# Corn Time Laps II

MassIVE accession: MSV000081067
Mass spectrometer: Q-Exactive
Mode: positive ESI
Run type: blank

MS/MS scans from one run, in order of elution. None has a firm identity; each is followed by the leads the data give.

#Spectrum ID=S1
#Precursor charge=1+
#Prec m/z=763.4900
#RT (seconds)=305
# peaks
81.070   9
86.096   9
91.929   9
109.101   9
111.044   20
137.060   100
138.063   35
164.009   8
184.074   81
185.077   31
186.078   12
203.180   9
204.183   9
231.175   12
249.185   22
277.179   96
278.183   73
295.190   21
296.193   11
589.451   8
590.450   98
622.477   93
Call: Low-mass fragments fit 109.101 C8H13+, 86.096 C5H12N+, 81.070 C6H9+.

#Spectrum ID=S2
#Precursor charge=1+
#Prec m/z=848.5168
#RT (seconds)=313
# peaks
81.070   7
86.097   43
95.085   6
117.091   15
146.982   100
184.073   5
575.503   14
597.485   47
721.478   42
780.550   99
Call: Low-mass fragments fit 95.085 C7H11+, 86.097 C5H12N+, 81.070 C6H9+.

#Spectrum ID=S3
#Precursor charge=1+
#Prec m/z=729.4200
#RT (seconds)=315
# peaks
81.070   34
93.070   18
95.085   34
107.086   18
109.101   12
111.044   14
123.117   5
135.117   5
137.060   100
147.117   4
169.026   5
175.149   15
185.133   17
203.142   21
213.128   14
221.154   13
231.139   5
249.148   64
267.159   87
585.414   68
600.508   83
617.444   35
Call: Low-mass fragments fit 123.117 C9H15+, 109.101 C8H13+, 107.086 C8H11+, 95.085 C7H11+, 93.070 C7H9+, 81.070 C6H9+.

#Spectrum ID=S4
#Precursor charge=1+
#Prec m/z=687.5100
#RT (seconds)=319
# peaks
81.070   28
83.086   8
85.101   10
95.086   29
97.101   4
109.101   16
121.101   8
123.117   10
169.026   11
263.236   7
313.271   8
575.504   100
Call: Low-mass fragments fit 123.117 C9H15+, 121.101 C9H13+, 109.101 C8H13+, 95.086 C7H11+, 85.101 C6H13+, 83.086 C6H11+, 81.070 C6H9+.

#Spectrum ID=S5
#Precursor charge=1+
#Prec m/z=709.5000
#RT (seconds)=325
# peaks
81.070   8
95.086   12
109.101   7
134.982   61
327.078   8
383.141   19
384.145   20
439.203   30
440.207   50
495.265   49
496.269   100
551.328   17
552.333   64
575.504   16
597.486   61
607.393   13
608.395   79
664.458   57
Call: Low-mass fragments fit 109.101 C8H13+, 95.086 C7H11+, 81.070 C6H9+.

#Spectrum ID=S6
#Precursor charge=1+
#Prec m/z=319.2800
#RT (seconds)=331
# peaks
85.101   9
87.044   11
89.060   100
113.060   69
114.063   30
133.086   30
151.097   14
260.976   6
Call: Low-mass fragments fit 113.060 C6H9O2+, 89.060 C4H9O2+, 87.044 C4H7O2+, 85.101 C6H13+.

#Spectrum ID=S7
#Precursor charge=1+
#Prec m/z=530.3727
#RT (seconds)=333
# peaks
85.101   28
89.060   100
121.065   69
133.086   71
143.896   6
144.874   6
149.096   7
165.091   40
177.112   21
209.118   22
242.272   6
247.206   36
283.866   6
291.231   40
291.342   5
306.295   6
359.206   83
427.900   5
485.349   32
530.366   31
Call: Losses from the precursor: CH3NO to 485.349. Low-mass fragments fit 89.060 C4H9O2+, 85.101 C6H13+.

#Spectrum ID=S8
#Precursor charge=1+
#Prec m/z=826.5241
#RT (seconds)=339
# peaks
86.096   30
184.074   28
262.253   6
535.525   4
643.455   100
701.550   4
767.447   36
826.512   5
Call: Losses from the precursor: C3H9N to 767.447. Peaks explained: 767.447 C39H69NaO11P+, 262.253 C18H32N+, 86.096 C5H12N+. Ion C42H78NNaO11P+, likely [M+Na]+ of C42H78NO11P; structure open. Confidence 0.83.
Candidates for C42H78NO11P [M+Na]+, with the chance of each: CCCCCCCCCCCCCCCC(=O)OCC(COP(=O)([O-])OCC[N+](C)(C)C)OC(=O)CC=CCC1C(O)CC(O)C1C=CC(O)CCCCC 15%; CCCCCCCCCCCCCCCC(=O)OC(COC(=O)CC=CCC1C(O)CC(O)C1C=CC(O)CCCCC)COP(=O)([O-])OCC[N+](C)(C)C 5%; something else 80%

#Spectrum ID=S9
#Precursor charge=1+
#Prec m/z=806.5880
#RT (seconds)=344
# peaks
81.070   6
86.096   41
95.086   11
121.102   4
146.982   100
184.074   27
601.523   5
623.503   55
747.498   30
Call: Low-mass fragments fit 95.086 C7H11+, 86.096 C5H12N+, 81.070 C6H9+.

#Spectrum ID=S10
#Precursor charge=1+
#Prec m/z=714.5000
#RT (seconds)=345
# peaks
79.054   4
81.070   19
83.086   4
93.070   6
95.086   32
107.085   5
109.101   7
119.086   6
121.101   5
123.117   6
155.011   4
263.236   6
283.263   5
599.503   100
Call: Low-mass fragments fit 123.117 C9H15+, 119.086 C9H11+, 109.101 C8H13+, 107.085 C8H11+, 95.086 C7H11+, 93.070 C7H9+, 81.070 C6H9+. Formula candidates: C39H74NO6P2+ (score 0.31, explains 97%).

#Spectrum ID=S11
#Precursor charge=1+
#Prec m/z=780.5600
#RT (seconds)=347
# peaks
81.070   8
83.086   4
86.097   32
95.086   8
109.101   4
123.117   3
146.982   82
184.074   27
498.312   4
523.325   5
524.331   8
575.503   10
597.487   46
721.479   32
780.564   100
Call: Low-mass fragments fit 95.086 C7H11+, 86.097 C5H12N+, 81.070 C6H9+.

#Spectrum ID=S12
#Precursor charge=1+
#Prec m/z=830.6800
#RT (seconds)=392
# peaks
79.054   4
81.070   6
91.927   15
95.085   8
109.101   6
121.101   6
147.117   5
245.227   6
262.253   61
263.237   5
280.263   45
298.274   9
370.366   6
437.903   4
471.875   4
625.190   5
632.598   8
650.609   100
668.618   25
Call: Low-mass fragments fit 121.101 C9H13+, 109.101 C8H13+, 95.085 C7H11+, 81.070 C6H9+.

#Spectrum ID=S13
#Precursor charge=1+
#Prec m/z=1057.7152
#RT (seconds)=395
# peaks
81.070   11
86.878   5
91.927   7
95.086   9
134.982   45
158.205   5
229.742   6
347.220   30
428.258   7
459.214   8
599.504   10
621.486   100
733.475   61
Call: Low-mass fragments fit 95.086 C7H11+, 81.070 C6H9+.

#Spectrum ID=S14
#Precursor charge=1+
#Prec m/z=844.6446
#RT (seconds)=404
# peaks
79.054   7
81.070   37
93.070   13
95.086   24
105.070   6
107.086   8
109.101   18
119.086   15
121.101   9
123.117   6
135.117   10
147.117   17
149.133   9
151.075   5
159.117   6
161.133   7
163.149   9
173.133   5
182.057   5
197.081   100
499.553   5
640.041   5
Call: Low-mass fragments fit 149.133 C11H17+, 147.117 C11H15+, 135.117 C10H15+, 119.086 C9H11+, 109.101 C8H13+, 95.086 C7H11+, 93.070 C7H9+, 81.070 C6H9+.

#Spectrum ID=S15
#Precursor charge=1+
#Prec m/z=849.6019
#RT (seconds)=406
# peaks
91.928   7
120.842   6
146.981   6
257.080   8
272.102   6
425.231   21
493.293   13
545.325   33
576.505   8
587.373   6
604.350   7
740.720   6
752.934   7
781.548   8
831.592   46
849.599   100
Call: Losses from the precursor: H2O to 831.592. Fragment formulas: 831.592 C56H79O5+, 545.325 C35H45O5+, 425.231 C26H33O5+. Ion formula probably C56H81O6+. Confidence 0.51.

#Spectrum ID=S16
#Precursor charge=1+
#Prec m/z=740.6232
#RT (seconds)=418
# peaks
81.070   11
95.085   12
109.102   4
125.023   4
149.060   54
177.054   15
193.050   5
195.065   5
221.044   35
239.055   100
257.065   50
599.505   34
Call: Low-mass fragments fit 95.085 C7H11+, 81.070 C6H9+.
